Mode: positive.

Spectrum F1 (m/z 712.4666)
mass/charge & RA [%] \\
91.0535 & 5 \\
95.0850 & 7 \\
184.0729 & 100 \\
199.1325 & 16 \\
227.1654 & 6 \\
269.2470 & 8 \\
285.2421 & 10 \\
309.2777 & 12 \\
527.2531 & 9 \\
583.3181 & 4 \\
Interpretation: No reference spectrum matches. Formula candidates: C42H67NO6P+ 0.27. By mass alone: 95.0850 C7H11+. Observed at 49.8 min.

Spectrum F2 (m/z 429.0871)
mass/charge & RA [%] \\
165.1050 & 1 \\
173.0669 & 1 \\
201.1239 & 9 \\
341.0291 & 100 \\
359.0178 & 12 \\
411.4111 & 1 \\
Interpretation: Likely siloxane background ion. This scan alone may not settle the call. Confidence 0.93. Observed at 50.3 min.

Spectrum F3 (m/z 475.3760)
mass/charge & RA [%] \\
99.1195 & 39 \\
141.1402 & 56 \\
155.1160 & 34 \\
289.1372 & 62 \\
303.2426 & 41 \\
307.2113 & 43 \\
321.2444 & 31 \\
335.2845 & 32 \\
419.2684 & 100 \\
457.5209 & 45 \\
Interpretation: Tentative composition C30H51O4+. This scan alone may not settle the call. Some main peaks are unassigned, so the spectrum may be mixed. Observed at 50.5 min.

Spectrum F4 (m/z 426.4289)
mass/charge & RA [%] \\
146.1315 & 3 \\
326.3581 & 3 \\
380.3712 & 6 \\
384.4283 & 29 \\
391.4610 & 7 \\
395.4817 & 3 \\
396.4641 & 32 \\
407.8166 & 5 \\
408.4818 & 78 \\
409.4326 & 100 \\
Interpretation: Composition C27H56NO2+; not identified further. This scan alone may not settle the call. Some main peaks are unassigned, so the spectrum may be mixed. Observed at 50.5 min.

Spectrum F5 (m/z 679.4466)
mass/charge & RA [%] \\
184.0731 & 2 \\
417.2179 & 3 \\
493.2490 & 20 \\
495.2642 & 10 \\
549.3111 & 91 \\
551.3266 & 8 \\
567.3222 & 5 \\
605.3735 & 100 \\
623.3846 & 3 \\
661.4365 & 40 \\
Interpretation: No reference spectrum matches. Formula candidates: C42H64O5P+ 0.19. Neutral losses: H2O to 661.4365. Observed at 50.6 min.

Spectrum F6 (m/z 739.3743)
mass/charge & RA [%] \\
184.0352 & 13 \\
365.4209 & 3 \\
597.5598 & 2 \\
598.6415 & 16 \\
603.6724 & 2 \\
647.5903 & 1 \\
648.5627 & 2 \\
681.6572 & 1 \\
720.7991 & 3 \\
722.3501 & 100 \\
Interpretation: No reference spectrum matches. Formula candidates: C36H59N4O8S2+ 0.27. Neutral losses: NH3 to 722.3501. Observed at 50.6 min.

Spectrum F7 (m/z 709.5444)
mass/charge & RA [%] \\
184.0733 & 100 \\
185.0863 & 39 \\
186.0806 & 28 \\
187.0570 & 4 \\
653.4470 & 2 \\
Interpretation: Ion C37H78N2O8P+, likely [M+NH4]+ of C37H74NO8P; structure open. Confidence 0.81. Observed at 50.7 min.
Ranked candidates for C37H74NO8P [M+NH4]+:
[CH2-]CCCCCCCCCC(=O)OCC(COP(=O)(O)OCC[N+](C)(C)C)OC(=O)CCCCCCCCCCCCCCCCC: 7%
something else: 93%
Peak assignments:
184.0733 = C5H15NO4P+

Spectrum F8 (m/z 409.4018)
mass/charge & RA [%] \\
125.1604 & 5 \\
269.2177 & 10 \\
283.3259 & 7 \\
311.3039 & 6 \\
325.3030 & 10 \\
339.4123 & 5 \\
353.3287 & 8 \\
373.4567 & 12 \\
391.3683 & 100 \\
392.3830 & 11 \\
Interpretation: Composition C27H53O2+; not identified further. This scan alone may not settle the call. Some main peaks are unassigned, so the spectrum may be mixed. Observed at 50.8 min.

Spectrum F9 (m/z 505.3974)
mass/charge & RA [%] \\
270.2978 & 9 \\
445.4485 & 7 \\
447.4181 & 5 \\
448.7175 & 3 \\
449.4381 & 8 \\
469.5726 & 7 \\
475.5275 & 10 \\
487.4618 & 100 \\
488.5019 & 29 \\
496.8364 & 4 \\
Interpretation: Tentative composition C30H53N2O4+. This scan alone may not settle the call. Observed at 50.8 min.

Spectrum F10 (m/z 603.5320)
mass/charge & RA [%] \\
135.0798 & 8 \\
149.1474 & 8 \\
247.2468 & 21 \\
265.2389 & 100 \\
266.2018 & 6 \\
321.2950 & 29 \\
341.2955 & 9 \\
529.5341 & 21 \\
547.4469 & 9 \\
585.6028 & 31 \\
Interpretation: Tentative composition C39H71O4+. Observed at 50.9 min.

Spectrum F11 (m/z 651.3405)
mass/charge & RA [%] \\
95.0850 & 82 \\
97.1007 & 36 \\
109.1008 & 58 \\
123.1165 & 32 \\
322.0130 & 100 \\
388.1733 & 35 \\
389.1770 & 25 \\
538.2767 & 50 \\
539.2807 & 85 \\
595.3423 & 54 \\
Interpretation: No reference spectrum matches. Formula candidates: C40H47N2O6+ 0.08. By mass alone: 123.1165 C9H15+, 109.1008 C8H13+, 97.1007 C7H13+, 95.0850 C7H11+. Observed at 51.2 min.

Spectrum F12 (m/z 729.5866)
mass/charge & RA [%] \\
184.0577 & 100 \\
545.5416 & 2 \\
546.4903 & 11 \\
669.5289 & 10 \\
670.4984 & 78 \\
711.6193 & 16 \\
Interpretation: Tentative composition C41H82N2O6P+. This scan alone may not settle the call. Some main peaks are unassigned, so the spectrum may be mixed. Observed at 51.3 min.

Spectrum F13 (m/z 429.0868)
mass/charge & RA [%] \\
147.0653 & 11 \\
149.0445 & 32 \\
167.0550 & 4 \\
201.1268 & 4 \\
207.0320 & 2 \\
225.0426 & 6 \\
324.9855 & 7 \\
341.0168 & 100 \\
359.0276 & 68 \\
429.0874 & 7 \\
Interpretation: Likely siloxane background ion. Confidence 0.95. Observed at 51.4 min.

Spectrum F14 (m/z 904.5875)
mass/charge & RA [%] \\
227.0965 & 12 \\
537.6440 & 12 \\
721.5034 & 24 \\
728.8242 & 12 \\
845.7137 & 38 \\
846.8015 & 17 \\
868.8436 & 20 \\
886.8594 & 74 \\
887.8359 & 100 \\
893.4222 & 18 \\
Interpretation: Tentative composition C47H87NO13P+. Some main peaks are unassigned, so the spectrum may be mixed. Observed at 51.4 min.

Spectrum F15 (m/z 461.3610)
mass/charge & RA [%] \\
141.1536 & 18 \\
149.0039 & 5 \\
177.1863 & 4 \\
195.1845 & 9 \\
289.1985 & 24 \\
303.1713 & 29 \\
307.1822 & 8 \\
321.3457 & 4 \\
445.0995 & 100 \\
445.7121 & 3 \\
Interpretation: Tentative composition C29H49O4+. This scan alone may not settle the call. Some main peaks are unassigned, so the spectrum may be mixed. Observed at 51.5 min.

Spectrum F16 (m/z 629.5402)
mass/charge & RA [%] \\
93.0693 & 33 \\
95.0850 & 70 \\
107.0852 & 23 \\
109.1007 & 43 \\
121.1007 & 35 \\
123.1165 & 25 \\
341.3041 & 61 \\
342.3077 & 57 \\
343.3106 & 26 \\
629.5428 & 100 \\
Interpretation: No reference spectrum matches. Formula: undetermined. By mass alone: 123.1165 C9H15+, 121.1007 C9H13+, 109.1007 C8H13+, 107.0852 C8H11+, 95.0850 C7H11+, 93.0693 C7H9+. Observed at 51.6 min.

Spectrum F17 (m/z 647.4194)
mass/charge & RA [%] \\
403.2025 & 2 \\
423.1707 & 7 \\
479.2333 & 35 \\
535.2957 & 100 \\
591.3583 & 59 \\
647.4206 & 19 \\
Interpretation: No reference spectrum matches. Formula candidates: C30H63O14+ 0.55. The first would be C30H62O14 as [M+H]+. Under C30H63O14+: fragments: 591.3583 C26H55O14+, 535.2957 C22H47O14+, 479.2333 C18H39O14+, 423.1707 C14H31O14+. Neutral losses: C4H8 to 591.3583. Observed at 51.6 min.

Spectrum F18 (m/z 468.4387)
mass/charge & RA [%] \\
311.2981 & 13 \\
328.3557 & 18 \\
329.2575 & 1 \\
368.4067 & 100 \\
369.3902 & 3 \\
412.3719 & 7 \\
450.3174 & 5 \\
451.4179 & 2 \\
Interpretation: Composition C29H58NO3+; not identified further. This scan alone may not settle the call. Observed at 51.6 min.

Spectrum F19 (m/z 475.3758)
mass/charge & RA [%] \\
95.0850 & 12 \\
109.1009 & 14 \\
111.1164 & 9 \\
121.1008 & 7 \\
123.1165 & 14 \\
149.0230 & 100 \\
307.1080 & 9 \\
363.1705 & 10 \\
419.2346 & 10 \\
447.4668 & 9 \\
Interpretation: Ion C30H51O4+, likely [M+H]+ of C30H50O4; structure open. Likely class: Benzene and substituted derivatives. Confidence 0.88. Observed at 51.8 min.
Ranked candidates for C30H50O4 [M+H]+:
Diundecyl phthalate, CCCCCCCCCCCOC(=O)c1ccccc1C(=O)OCCCCCCCCCCC: 8%
2-docosoxycarbonylbenzoic acid, CCCCCCCCCCCCCCCCCCCCCCOC(=O)c1ccccc1C(=O)O: 6%
something else: 86%
Peak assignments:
149.0230 = C8H5O3+
123.1165 = C9H15+
121.1008 = C9H13+
111.1164 = C8H15+
109.1009 = C8H13+
95.0850 = C7H11+

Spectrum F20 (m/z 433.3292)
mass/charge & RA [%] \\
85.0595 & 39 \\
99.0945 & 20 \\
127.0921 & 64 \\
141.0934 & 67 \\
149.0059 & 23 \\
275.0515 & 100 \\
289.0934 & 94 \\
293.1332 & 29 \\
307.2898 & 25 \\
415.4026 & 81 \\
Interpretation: Tentative composition C27H45O4+. Some main peaks are unassigned, so the spectrum may be mixed. Observed at 51.8 min.

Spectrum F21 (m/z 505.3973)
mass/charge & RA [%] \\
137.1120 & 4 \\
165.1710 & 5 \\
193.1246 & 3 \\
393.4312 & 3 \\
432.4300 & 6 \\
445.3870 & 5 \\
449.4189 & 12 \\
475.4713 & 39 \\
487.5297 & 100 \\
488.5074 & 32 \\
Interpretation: Tentative composition C30H53N2O4+. This scan alone may not settle the call. Some main peaks are unassigned, so the spectrum may be mixed. Observed at 51.8 min.

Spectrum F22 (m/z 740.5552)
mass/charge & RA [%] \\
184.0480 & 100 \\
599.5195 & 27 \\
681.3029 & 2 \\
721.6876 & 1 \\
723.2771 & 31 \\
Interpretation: Tentative composition C42H79NO7P+. This scan alone may not settle the call. Confidence 0.80. Observed at 51.9 min.

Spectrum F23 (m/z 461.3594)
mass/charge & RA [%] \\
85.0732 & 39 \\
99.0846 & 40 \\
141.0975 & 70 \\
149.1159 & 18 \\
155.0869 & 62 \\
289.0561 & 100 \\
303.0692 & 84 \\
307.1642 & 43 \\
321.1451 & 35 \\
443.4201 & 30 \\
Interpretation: Composition C29H49O4+; not identified further. This scan alone may not settle the call. Some main peaks are unassigned, so the spectrum may be mixed. Observed at 52.5 min.

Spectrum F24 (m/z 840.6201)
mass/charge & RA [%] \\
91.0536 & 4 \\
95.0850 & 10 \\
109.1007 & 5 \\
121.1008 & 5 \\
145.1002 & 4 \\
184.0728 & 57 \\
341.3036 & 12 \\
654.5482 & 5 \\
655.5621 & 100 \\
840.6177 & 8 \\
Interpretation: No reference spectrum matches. Formula: undetermined. By mass alone: 121.1008 C9H13+, 109.1007 C8H13+, 95.0850 C7H11+. Observed at 52.6 min.

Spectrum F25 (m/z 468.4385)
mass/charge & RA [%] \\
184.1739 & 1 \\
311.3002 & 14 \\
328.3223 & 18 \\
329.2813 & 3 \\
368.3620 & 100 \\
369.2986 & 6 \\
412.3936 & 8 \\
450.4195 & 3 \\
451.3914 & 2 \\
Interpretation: Tentative composition C29H58NO3+. Observed at 52.7 min.

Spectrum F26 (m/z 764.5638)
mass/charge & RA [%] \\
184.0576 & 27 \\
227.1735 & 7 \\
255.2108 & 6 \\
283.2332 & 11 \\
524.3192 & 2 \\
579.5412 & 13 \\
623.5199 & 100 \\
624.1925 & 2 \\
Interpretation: Tentative composition C43H79N3O6P+. This scan alone may not settle the call. Observed at 52.8 min.

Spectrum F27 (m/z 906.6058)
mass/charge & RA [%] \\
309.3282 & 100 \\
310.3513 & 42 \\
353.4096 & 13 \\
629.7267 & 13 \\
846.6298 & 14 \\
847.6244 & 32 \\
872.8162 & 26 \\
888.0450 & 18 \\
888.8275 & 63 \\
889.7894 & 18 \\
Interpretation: Tentative composition C47H89NO13P+. This scan alone may not settle the call. Some main peaks are unassigned, so the spectrum may be mixed. Observed at 52.9 min.

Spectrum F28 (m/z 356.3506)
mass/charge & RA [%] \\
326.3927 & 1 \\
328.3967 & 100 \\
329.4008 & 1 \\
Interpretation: Composition C22H46NO2+; not identified further. Some main peaks are unassigned, so the spectrum may be mixed. Observed at 52.9 min.

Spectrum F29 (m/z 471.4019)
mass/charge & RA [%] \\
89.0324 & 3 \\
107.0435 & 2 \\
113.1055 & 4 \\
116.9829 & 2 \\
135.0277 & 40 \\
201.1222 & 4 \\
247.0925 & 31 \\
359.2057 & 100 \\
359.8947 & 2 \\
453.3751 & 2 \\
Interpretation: Composition C28H55O5+; not identified further. This scan alone may not settle the call. Some main peaks are unassigned, so the spectrum may be mixed. Observed at 53.3 min.

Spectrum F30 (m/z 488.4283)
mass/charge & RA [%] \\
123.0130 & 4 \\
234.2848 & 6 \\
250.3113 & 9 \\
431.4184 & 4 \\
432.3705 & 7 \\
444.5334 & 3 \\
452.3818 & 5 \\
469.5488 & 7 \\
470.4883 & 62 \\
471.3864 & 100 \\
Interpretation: Tentative composition C28H58NO5+. This scan alone may not settle the call. Some main peaks are unassigned, so the spectrum may be mixed. Observed at 53.3 min.

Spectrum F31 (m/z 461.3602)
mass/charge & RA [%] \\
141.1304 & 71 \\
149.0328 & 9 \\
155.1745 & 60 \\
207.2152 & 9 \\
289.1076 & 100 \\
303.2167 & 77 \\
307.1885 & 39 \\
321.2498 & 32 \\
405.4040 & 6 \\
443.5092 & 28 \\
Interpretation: Composition C29H49O4+; not identified further. This scan alone may not settle the call. Some main peaks are unassigned, so the spectrum may be mixed. Observed at 53.5 min.

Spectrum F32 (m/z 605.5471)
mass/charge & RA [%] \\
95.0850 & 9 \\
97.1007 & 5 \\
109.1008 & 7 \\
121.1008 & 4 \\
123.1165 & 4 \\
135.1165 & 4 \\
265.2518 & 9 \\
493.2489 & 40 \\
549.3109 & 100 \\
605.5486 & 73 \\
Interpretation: Tentative composition C39H73O4+. Some main peaks are unassigned, so the spectrum may be mixed. Observed at 53.7 min.

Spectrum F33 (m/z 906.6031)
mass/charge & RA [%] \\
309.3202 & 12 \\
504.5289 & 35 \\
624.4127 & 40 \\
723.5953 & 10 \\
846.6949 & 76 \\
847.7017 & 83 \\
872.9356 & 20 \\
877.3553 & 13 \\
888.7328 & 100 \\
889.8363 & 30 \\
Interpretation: Tentative composition C47H89NO13P+. This scan alone may not settle the call. Some main peaks are unassigned, so the spectrum may be mixed. Observed at 53.9 min.

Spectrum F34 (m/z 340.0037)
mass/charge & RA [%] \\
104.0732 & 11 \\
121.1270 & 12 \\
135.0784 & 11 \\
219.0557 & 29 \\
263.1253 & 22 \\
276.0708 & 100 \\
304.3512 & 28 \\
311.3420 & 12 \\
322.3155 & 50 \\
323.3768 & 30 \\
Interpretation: Tentative composition C14H11ClNO5S+. This scan alone may not settle the call. Observed at 54.0 min.

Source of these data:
Organism: Homo sapiens
Acquired on: LTQ Orbitrap Velos
Method: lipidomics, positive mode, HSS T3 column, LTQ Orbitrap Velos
Extract: MPLEx chloroform phase (lipids)
Material: primary human microvascular endothelial cells
Time: 24 h
Treatment: icMERS-CoV infection
Title: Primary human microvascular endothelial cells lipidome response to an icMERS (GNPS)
Keywords: omics, lipidomics, MERS-CoV
